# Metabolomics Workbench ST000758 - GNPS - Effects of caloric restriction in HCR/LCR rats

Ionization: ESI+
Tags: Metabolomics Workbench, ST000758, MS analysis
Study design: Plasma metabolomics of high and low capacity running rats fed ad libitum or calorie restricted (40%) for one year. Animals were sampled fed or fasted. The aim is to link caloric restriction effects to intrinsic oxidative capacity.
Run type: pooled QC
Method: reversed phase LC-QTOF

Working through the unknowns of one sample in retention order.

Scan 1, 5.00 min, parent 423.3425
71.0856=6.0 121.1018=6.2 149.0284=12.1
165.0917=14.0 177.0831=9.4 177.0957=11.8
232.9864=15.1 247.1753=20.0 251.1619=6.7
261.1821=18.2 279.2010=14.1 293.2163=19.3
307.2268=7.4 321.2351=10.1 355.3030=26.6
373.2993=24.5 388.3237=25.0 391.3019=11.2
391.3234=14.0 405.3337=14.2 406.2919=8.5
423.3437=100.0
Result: Precursor loses H2O to 405.3337. Fragments with one fitting formula: 121.1018 C9H13+, 71.0856 C5H11+.

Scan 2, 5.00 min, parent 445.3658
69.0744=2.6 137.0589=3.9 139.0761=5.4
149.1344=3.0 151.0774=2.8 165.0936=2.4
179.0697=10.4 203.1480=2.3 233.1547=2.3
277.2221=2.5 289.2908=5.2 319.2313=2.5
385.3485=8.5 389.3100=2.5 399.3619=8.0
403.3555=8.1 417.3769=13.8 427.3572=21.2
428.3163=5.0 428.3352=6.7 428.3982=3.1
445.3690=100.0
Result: Tentative composition C29H49O3+. This scan alone may not settle the call.

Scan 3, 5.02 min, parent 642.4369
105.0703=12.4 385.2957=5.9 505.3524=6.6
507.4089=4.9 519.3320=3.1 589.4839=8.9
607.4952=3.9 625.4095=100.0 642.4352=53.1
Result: Tentative composition C38H60NO7+. Estimated probability 0.51.
Candidates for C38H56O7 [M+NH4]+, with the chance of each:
CCCCCCCCCCCCCCCC(=O)OCC(O)C1OC(c2ccc(C)cc2)OC2COC(c3ccc(C)cc3)OC21 (in silico), p=0.10
none of these, p=0.90
Assigned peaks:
105.0703 C8H9+
385.2957 C22H41O5+
505.3524 C30H49O6+ (loss of C8H11NO)
625.4095 C38H57O7+ (loss of NH3)
642.4352 C38H60NO7+ precursor

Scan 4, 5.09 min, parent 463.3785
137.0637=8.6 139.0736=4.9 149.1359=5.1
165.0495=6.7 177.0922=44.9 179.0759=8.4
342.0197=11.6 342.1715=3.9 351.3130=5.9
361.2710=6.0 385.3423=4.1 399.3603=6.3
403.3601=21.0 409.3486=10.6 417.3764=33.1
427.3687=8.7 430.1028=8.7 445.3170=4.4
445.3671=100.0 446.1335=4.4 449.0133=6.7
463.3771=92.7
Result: Ion C29H51O4+, likely [M+H]+ of C29H50O4; structure open. This scan alone may not settle the call. Estimated probability 0.71.
Candidates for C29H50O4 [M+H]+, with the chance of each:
Alpha-Tocospiro A, CC(=O)C1(O)C(C)=C(C)C(=O)C12CCC(C)(CCCC(C)CCCC(C)CCCC(C)C)O2, p=0.20
CC(=O)C12OC(C)(CCCC(C)CCCC(C)CCCC(C)C)CCC1(O)C(=O)C(C)=C2C, p=0.08
CC1=C2CCC(C)(CCCC(C)CCCC(C)CCCC(C)C)OC23OC3(C)C(C)(O)C1=O, p=0.06
none of these, p=0.66
Assigned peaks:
177.0922 C11H13O2+
403.3601 C27H47O2+ (loss of C2H4O2)
409.3486 C29H45O+ (loss of 3 H2O)
417.3764 C28H49O2+ (loss of CH2O2)
445.3671 C29H49O3+ (loss of H2O)
463.3771 C29H51O4+ precursor

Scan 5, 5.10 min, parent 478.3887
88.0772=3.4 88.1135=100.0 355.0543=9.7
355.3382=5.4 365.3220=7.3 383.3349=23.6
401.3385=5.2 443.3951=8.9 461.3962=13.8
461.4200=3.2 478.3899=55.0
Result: Tentative composition C29H52NO4+. This scan alone may not settle the call.

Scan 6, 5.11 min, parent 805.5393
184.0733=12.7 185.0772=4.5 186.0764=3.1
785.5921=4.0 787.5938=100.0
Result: Tentative composition C46H78O9P+. This ion alone may not settle the call. Some main peaks are unassigned, so the spectrum may be mixed.

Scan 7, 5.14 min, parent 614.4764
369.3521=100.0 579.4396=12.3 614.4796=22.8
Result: Ion C38H64NO5+, likely [M+NH4]+ of C38H60O5; structure open. Estimated probability 0.81.
Assigned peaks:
369.3521 C27H45+
579.4396 C38H59O4+ (loss of H2O + NH3)
614.4796 C38H64NO5+ precursor

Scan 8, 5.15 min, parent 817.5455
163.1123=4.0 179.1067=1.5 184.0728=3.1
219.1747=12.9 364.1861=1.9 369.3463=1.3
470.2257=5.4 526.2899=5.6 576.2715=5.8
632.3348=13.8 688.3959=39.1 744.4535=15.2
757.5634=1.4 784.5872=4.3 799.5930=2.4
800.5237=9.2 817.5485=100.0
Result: Tentative composition C48H73N4O7+. This scan alone may not settle the call. Estimated probability 0.69.
Assigned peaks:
163.1123 C11H15O+
184.0728 C7H10N3O3+
219.1747 C15H23O+
364.1861 C18H26N3O5+
526.2899 C29H40N3O6+
576.2715 C32H38N3O7+
632.3348 C36H46N3O7+ (loss of C12H27N)
688.3959 C40H54N3O7+ (loss of C8H19N)
800.5237 C48H70N3O7+ (loss of NH3)
817.5485 C48H73N4O7+ precursor

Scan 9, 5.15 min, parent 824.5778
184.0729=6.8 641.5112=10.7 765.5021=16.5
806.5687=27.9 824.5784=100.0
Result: A weak lead: PC 36:2;O, C44H84NO9P, [M+Na]+. This ion alone may not settle the call. Estimated probability 0.71.
Assigned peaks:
765.5021 C41H75NaO9P+ (loss of C3H9N)
806.5687 C44H82NNaO8P+ (loss of H2O)
824.5784 C44H84NNaO9P+ precursor

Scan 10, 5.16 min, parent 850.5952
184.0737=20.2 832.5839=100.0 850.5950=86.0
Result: A weak lead: PC 40:6;O, C48H84NO9P, [M+H]+. Estimated probability 0.53.
Assigned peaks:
184.0737 C5H15NO4P+
832.5839 C48H83NO8P+ (loss of H2O)
850.5950 C48H85NO9P+ precursor

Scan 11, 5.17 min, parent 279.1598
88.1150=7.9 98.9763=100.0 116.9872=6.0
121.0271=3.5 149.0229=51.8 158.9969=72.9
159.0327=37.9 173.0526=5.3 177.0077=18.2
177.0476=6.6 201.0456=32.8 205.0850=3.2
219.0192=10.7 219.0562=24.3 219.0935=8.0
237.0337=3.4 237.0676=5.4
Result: Reads as calcium adduct ion (CaC10H27N2O4+). Estimated probability 0.73.

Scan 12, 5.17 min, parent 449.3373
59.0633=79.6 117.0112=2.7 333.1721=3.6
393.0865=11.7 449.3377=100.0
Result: The ion is C26H45N2O4+. This ion alone may not settle the call.

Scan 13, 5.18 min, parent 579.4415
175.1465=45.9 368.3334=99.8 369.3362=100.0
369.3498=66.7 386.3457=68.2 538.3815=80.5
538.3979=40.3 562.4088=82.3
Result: Tentative composition C38H59O4+. This scan alone may not settle the call.

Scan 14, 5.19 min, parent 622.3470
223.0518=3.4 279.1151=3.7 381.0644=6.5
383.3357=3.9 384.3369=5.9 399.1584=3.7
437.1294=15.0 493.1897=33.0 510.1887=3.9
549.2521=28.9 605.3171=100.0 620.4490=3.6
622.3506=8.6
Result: Tentatively Bis (2,4-di-tert-butylphenyl) pentaerythritol diphosphite, CC(C)(C)c1ccc(OP2OCC3(CO2)COP(Oc2ccc(C(C)(C)C)cc2C(C)(C)C)OC3)c(C(C)(C)C)c1 (C33H50O6P2, [M+NH4]+). Estimated probability 0.69.
Candidates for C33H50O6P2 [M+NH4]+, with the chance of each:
Bis (2,4-di-tert-butylphenyl) pentaerythritol diphosphite, CC(C)(C)c1ccc(OP2OCC3(CO2)COP(Oc2ccc(C(C)(C)C)cc2C(C)(C)C)OC3)c(C(C)(C)C)c1, p=0.69
none of these, p=0.31
Assigned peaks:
381.0644 C17H19O6P2+
437.1294 C21H27O6P2+ (loss of C12H27N)
493.1897 C25H35O6P2+ (loss of C8H19N)
549.2521 C29H43O6P2+ (loss of C4H11N)
605.3171 C33H51O6P2+ (loss of NH3)
622.3506 C33H54NO6P2+ precursor

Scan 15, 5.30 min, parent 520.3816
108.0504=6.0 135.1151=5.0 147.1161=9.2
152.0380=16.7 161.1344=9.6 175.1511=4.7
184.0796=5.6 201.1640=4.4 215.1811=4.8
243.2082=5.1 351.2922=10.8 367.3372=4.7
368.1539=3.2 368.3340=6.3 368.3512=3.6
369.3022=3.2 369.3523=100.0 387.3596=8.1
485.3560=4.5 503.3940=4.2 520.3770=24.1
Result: Tentative composition C31H54NO3S+. Estimated probability 0.66.
Assigned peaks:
152.0380 C4H10NO3S+
175.1511 C10H23S+
184.0796 C9H14NOS+
201.1640 C15H21+
215.1811 C16H23+
351.2922 C22H39O3+ (loss of C9H15NS)
367.3372 C27H43+ (loss of C4H11NO3S)
369.3523 C27H45+ (loss of C4H9NO3S)
